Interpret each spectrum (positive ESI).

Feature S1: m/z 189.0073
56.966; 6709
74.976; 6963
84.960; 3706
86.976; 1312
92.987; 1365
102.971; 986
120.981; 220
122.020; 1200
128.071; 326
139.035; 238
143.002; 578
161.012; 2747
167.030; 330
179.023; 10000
Reads as inorganic or metal-containing ion. It comes off at 2.3 min.

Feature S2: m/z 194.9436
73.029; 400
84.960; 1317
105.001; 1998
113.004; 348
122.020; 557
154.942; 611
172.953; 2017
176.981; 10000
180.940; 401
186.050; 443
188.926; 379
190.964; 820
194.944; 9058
Reads as inorganic or metal-containing ion. It comes off at 2.4 min.

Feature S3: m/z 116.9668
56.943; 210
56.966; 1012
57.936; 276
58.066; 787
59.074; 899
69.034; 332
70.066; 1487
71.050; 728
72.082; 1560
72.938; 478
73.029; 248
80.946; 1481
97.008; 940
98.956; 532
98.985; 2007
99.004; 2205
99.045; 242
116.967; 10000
Mass differences fit H2O to 98.956, 2 H2O to 80.946. Formula: undetermined. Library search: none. It comes off at 2.4 min.

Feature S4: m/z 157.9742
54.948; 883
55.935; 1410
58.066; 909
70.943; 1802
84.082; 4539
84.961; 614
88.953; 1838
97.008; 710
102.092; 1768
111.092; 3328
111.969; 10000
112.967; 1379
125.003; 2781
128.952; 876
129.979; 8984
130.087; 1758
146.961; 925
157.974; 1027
Reads as inorganic or metal-containing ion. It comes off at 2.6 min.

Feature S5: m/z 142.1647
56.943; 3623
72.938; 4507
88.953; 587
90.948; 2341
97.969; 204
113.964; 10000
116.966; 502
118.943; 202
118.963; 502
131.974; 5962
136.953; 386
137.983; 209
Reads as inorganic or metal-containing ion. It comes off at 2.6 min.

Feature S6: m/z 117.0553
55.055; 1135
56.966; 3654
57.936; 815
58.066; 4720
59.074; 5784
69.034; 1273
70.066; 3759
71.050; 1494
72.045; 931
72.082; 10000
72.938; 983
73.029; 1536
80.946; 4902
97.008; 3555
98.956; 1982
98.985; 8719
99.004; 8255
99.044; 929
Mass differences fit CH2O2 to 71.050. Small ions: 73.029 C3H5O2+, 72.045 C3H6NO+, 71.050 C4H7O+, 69.034 C4H5O+, 55.055 C4H7+. Formula: undetermined. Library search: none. It comes off at 2.6 min.

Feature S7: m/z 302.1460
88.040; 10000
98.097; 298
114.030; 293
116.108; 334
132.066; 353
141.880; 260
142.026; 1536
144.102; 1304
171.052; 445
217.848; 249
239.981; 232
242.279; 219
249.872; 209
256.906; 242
Small ions: 88.040 C3H6NO2+. Formula: undetermined. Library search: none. It comes off at 2.7 min.

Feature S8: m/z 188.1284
56.966; 1660
84.082; 5591 C5H10N+
84.961; 567
97.992; 258
102.092; 3982 C5H12NO+ (C4H6O2 lost)
113.964; 879
116.002; 500
119.976; 651
130.087; 10000 C6H12NO2+ (C3H6O lost)
131.975; 965
142.123; 703 C8H16NO+ (CH2O2 lost)
159.969; 280
Ion formula probably C9H18NO3+. The call may need more than this one scan. It comes off at 2.7 min.
Possible structures for C9H17NO3 [M+H]+ (probability): 0.15 CCC(NC(C)CC(C)=O)C(=O)O (in silico); 0.09 CC(=O)CC(C)NC(C)(C)C(=O)O; 0.76 none of these

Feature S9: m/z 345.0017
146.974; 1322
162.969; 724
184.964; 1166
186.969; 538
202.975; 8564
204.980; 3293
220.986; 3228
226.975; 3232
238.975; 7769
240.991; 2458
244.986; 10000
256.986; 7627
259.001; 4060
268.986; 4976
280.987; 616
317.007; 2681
Reads as inorganic or metal-containing ion. It comes off at 2.9 min.

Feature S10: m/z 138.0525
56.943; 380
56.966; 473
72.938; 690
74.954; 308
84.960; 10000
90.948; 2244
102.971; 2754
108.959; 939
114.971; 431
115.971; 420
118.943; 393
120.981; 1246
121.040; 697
Ion formula probably C5H9NNaO2+. This ion alone may not settle the call. Much of the strong signal is not assigned to this ion. It comes off at 2.9 min.

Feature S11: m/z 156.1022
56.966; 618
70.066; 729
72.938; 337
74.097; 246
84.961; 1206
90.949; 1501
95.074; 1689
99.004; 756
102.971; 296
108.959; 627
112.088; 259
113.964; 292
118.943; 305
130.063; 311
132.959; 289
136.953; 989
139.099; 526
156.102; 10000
The ion is C8H14NO2+. It comes off at 2.9 min.

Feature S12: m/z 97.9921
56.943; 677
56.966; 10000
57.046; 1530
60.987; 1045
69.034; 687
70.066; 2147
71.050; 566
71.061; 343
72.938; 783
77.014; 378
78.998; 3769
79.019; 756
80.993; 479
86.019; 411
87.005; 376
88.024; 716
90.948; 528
Formula: undetermined. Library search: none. It comes off at 2.9 min.

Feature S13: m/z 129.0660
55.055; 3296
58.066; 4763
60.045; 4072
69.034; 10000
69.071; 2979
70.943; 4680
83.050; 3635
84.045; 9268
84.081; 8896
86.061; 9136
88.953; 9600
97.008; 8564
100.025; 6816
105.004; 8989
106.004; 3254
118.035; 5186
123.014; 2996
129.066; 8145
[M+H]+ of C5H8N2O2; best candidate, uncertain: 5,6-dihydro thymine, CC1CNC(=O)NC1=O. It comes off at 3.0 min.

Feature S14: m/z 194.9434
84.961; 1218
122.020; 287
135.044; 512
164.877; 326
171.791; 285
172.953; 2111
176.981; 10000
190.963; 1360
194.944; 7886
Reads as inorganic or metal-containing ion. It comes off at 3.2 min.

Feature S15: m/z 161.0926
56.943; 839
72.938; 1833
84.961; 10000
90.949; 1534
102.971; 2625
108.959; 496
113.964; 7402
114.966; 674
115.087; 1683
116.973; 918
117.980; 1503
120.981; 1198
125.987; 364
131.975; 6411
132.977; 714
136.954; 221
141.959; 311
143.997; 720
Mass differences fit CH2O2 to 115.087. Small ions: 115.087 C5H11N2O+. Formula: undetermined. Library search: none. It comes off at 3.3 min.

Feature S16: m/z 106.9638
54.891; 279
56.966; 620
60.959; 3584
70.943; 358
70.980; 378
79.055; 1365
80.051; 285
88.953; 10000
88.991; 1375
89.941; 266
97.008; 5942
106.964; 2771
Mass differences fit H2O to 88.953, CH2O2 to 60.959. Formula: undetermined. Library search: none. It comes off at 3.3 min.

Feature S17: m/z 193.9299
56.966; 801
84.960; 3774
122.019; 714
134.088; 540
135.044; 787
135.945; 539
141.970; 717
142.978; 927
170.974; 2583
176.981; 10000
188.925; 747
Reads as inorganic or metal-containing ion. It comes off at 3.4 min.

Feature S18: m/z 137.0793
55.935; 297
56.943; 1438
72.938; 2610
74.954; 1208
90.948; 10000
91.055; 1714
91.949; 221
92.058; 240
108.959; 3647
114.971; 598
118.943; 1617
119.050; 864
Ion formula probably C8H10NO+. The selected precursor is its M+1 isotope peak. It comes off at 3.4 min.

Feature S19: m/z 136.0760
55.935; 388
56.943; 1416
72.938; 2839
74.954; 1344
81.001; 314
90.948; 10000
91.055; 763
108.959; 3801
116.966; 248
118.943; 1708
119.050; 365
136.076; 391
The ion is C8H10NO+. Much of the strong signal is not assigned to this ion. It comes off at 3.5 min.

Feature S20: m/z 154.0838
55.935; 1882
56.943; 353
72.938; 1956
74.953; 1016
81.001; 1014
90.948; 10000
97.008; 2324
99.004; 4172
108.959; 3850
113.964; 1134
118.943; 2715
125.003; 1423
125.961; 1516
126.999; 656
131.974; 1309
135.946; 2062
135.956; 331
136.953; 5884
Ion formula probably C6H13NNaO2+. Much of the strong signal is not assigned to this ion. It comes off at 3.5 min.

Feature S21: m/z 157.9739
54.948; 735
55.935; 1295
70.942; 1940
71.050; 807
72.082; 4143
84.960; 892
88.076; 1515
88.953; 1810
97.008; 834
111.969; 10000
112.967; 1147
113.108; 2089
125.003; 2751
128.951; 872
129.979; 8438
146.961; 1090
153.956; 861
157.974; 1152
Reads as inorganic or metal-containing ion. It comes off at 3.5 min.

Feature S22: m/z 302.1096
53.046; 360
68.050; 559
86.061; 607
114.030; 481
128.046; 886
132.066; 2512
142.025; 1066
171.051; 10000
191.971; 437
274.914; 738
Small ions: 132.066 C5H10NO3+, 86.061 C4H8NO+, 68.050 C4H6N+. Formula: undetermined. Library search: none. It comes off at 3.6 min.

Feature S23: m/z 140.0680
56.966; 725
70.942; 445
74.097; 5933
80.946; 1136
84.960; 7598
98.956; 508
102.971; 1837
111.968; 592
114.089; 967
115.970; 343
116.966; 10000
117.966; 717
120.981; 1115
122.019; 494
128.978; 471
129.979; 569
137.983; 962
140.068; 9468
The ion is C5H11NNaO2+. This ion alone may not settle the call. Much of the strong signal is not assigned to this ion. It comes off at 3.7 min.

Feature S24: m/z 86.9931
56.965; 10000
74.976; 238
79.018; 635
Reads as inorganic or metal-containing ion. It comes off at 3.7 min.

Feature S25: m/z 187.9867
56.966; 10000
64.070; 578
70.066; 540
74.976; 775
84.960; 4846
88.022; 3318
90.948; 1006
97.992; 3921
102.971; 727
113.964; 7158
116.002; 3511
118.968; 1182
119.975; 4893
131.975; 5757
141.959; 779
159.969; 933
Reads as inorganic or metal-containing ion. It comes off at 3.8 min.

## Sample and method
Source: Equus caballus
This injection: material: blood plasma; health: equine metabolic syndrome; method: dd-MS2 acquisition
Title: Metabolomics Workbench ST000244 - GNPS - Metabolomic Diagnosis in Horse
